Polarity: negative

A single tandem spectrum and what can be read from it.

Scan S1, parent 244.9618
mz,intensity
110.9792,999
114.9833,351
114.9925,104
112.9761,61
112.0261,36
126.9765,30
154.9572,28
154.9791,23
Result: Likely inorganic or metal-containing ion. Estimated probability 0.65.
